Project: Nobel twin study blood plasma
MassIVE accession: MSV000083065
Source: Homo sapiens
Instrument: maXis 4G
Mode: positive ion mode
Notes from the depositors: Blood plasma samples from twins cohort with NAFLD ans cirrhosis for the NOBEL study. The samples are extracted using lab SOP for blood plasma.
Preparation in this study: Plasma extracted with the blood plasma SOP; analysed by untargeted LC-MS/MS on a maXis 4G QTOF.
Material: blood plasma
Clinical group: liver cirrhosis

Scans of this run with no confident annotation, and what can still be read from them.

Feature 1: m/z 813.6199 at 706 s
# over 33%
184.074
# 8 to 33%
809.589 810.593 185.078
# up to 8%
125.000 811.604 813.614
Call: Probably PC 38:3, C46H86NO8P, as [M+H]+. What was isolated is the M+1 isotope of that ion. (p = 0.90)

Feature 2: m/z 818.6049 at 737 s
# over 33%
184.074 [C5H15NO4P+]
# 8 to 33%
185.077 814.620 818.599 [precursor]
# up to 8%
125.000 [C2H6O4P+] 815.630 186.078 146.982 816.566 86.097
Call: C48H85NO7P+; most likely C48H84NO7P as [M+H]+. No structure assigned. Likely class: Glycerophospholipids. (p = 0.86)

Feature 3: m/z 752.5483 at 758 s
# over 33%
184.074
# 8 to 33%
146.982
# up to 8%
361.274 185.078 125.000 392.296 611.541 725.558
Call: Best ion formula, uncertain: C43H77NO7P+. What was isolated is the M+2 isotope of that ion. (p = 0.51)

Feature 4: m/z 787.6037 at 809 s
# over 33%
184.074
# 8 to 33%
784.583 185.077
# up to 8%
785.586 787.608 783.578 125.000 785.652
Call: The ion is C44H85NO8P+. Likely class: Glycerophospholipids. What was isolated is the M+1 isotope of that ion. (p = 0.94)

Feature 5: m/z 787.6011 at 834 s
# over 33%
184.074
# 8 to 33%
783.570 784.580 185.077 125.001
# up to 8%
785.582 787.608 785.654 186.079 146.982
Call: Best ion formula, uncertain: C44H85NO8P+. Likely class: Glycerophospholipids. What was isolated is the M+1 isotope of that ion. (p = 0.88)

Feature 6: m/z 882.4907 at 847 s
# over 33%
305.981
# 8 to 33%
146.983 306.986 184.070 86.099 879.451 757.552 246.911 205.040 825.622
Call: Formula: undetermined. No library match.

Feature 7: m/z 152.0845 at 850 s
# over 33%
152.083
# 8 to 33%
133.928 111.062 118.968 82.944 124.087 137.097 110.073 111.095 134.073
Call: Mass differences fit H2O to 134.073. Formula: undetermined. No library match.

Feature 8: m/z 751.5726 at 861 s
# over 33%
184.075 [C12H10NO+]
# 8 to 33%
751.567 [precursor] 568.505 146.982 [C2H5NaO4P+] 87.055 [C3H7N2O+] 86.096 362.283 692.495 361.279
# up to 8%
559.515
Call: Best ion formula, uncertain: C41H81N2NaO6P+. (p = 0.57)

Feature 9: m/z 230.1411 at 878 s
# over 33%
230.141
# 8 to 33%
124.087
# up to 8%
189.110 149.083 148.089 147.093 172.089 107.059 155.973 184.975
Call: Best ion formula, uncertain: C12H16N5+. This ion alone may not settle the call.

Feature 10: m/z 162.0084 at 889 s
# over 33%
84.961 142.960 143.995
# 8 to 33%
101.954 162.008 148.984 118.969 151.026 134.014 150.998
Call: Likely inorganic or metal-containing ion. (p = 0.65)

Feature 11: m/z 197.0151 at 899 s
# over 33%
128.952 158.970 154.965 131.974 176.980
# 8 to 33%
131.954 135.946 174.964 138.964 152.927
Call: Likely inorganic or metal-containing ion. (p = 0.65)

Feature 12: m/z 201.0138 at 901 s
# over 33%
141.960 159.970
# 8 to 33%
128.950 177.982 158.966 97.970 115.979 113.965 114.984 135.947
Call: Likely inorganic or metal-containing ion. (p = 0.80)
